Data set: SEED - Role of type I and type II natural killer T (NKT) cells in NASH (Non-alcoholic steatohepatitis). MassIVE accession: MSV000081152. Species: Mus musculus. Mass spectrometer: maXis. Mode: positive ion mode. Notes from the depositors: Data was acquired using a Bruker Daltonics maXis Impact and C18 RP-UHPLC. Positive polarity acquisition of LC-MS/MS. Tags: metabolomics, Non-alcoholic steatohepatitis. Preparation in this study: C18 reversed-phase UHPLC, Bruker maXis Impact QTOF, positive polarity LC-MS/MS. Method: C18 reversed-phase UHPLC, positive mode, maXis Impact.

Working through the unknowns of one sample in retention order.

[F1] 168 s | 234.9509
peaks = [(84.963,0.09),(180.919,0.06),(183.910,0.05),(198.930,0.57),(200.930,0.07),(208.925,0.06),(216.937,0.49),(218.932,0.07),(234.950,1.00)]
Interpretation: Reads as inorganic or metal-containing ion.

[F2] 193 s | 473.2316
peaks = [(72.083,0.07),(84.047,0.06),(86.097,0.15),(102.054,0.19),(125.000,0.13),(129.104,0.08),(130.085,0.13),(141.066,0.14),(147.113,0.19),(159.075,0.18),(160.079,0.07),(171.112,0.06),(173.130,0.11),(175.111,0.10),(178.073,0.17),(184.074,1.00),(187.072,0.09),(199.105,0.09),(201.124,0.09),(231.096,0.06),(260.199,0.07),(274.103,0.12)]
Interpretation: Low-mass fragments fit 147.113 C6H15N2O2+, 141.066 C6H9N2O2+.

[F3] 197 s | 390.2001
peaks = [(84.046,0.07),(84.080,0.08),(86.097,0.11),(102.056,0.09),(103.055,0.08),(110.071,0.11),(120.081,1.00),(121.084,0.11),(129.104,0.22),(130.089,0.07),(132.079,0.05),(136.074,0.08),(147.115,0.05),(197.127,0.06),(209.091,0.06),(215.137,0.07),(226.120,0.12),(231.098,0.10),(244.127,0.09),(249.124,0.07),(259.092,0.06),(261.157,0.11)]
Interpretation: Mass differences fit C5H7NO3 to 261.157. Low-mass fragments fit 120.081 C8H10N+, 110.071 C5H8N3+, 103.055 C8H7+, 84.080 C5H10N+. Often a marker: 120.081 (phenylalanine immonium); isomers are possible.

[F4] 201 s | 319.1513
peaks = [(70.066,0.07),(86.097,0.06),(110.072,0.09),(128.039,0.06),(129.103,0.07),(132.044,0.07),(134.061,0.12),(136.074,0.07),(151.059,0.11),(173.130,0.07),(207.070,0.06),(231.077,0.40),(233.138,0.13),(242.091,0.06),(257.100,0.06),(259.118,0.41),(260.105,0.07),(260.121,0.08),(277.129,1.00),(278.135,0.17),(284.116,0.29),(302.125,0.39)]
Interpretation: Tentative composition C14H19N6O3+. This scan alone may not settle the call.
Annotated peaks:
- 86.097: C5H12N+
- 132.044: C8H6NO+ (loss of C6H13N5O2)
- 231.077: C12H11N2O3+ (loss of C2H8N4)
- 277.129: C13H17N4O3+ (loss of CH2N2)
- 302.125: C14H16N5O3+ (loss of NH3)

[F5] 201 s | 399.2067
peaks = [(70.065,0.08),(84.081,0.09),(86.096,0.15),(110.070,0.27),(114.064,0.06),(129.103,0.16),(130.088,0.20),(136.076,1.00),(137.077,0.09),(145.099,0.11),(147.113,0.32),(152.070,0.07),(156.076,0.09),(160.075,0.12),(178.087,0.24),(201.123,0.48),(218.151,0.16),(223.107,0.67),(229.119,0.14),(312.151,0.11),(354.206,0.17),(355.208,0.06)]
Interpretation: Low-mass fragments fit 156.076 C6H10N3O2+, 147.113 C6H15N2O2+, 136.076 C8H10NO+, 129.103 C6H13N2O+, 86.096 C5H12N+, 84.081 C5H10N+. Often a marker: 136.076 (tyrosine immonium), 86.096 (leucine or isoleucine immonium); isomers are possible.

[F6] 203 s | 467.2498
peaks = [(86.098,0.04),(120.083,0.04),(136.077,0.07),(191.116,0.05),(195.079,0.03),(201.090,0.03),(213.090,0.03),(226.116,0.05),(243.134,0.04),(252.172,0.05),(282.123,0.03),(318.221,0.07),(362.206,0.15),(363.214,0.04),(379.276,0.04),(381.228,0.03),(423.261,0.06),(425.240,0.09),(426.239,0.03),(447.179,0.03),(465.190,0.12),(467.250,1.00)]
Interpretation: Tentative composition C22H35N4O7+. This spectrum alone may not be enough to confirm it.

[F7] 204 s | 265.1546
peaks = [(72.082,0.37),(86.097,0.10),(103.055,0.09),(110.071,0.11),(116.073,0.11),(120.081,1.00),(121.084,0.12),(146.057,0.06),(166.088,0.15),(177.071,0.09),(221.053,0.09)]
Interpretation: C14H21N2O3+; most likely C14H20N2O3 as [M+H]+. No structure assigned. This scan alone may not settle the call.
Annotated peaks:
- 86.097: C5H12N+ (loss of C9H9NO3)
- 120.081: C8H10N+ (loss of C6H11NO3)
Structure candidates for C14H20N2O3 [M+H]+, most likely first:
- Phenylalanylvaline, CC(C)C(NC(=O)C(N)Cc1ccccc1)C(=O)O, p=0.11
- something else, p=0.89

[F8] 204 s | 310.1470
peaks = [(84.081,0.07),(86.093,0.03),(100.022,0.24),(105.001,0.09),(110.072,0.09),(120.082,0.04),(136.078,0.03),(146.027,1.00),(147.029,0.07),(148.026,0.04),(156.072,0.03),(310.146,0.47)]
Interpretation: Low-mass fragments fit 84.081 C5H10N+. Formula candidates: C16H24NO3S+ (44% of fragment height).

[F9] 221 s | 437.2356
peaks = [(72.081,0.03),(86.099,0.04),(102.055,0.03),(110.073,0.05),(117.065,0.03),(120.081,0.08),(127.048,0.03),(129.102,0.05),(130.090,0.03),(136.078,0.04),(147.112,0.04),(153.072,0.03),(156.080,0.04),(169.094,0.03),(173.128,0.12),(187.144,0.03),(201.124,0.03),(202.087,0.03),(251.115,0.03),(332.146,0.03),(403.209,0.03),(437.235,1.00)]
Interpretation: Low-mass fragments fit 173.128 C8H17N2O2+, 129.102 C6H13N2O+, 120.081 C8H10N+, 102.055 C4H8NO2+, 72.081 C4H10N+. Often a marker: 120.081 (phenylalanine immonium); isomers are possible.

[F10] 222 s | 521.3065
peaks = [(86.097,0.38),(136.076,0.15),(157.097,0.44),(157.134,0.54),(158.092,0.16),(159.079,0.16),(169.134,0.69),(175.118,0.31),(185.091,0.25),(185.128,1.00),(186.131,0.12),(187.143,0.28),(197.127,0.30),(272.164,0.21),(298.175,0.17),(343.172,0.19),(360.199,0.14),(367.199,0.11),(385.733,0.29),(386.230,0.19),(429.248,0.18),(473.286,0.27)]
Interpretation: Low-mass fragments fit 169.134 C9H17N2O+, 158.092 C6H12N3O2+, 157.134 C8H17N2O+, 157.097 C7H13N2O2+, 136.076 C8H10NO+, 86.097 C5H12N+. Often a marker: 136.076 (tyrosine immonium), 86.097 (leucine or isoleucine immonium); isomers are possible.

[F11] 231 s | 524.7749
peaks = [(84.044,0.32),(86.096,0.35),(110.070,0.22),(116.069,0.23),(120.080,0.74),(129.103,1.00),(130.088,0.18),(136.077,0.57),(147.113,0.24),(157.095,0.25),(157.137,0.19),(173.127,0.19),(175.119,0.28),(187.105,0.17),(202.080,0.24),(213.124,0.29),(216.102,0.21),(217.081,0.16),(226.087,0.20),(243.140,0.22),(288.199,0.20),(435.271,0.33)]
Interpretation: Low-mass fragments fit 147.113 C6H15N2O2+, 129.103 C6H13N2O+, 86.096 C5H12N+. Often a marker: 86.096 (leucine or isoleucine immonium); isomers are possible.

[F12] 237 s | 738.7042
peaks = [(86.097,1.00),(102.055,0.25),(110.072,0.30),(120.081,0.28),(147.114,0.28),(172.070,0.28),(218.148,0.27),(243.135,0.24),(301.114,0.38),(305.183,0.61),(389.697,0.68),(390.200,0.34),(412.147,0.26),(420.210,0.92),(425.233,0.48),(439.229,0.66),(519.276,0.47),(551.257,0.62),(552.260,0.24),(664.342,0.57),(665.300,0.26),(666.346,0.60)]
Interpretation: Low-mass fragments fit 120.081 C8H10N+, 110.072 C5H8N3+, 102.055 C4H8NO2+. Often a marker: 120.081 (phenylalanine immonium), 110.072 (histidine immonium); isomers are possible.

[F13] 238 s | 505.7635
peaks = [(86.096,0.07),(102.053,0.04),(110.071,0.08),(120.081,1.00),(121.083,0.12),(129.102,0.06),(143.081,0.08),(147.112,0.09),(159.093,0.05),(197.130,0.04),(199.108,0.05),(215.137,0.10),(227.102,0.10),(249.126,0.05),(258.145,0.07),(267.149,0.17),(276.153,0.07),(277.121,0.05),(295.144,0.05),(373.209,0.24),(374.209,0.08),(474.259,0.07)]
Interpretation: Low-mass fragments fit 129.102 C6H13N2O+, 120.081 C8H10N+, 110.071 C5H8N3+, 86.096 C5H12N+. Often a marker: 120.081 (phenylalanine immonium); isomers are possible.

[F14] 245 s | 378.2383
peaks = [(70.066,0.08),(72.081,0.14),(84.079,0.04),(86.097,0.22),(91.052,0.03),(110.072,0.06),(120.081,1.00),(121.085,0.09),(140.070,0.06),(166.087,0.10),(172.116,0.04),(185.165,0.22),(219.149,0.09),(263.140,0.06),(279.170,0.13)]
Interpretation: [M+H]+ of C20H31N3O4; a weak lead is Val-Ile-Phe, CCC(C)C(NC(=O)C(N)C(C)C)C(=O)NC(Cc1ccccc1)C(=O)O or something close to it. Class: Polypeptides.
Annotated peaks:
- 70.066: C4H8N+
- 72.081: C4H10N+
- 86.097: C5H12N+
- 110.072: C5H8N3+
- 120.081: C8H10N+
- 166.087: C9H12NO2+
- 185.165: C10H21N2O+ (loss of C10H11NO3)
- 219.149: C13H19N2O+ (loss of C7H13NO3)
- 263.140: C14H19N2O3+ (loss of C6H13NO)
- 279.170: C15H23N2O3+ (loss of C5H9NO)
Structure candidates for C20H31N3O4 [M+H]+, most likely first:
- Val-Leu-Phe, CC(C)CC(NC(=O)C(N)C(C)C)C(=O)NC(Cc1ccccc1)C(=O)O, p=0.19
- Val-Ile-Phe, CCC(C)C(NC(=O)C(N)C(C)C)C(=O)NC(Cc1ccccc1)C(=O)O, p=0.08
- something else, p=0.73

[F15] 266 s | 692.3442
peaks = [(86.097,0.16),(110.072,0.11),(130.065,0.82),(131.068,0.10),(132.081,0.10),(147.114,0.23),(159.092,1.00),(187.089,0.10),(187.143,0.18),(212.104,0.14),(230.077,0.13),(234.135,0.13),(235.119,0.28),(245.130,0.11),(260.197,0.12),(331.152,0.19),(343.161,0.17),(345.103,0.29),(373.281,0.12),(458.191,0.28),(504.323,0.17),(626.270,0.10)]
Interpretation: Low-mass fragments fit 159.092 C10H11N2+, 132.081 C9H10N+, 130.065 C9H8N+. Often a marker: 159.092 (tryptophan immonium), 130.065 (indole methylene); isomers are possible.
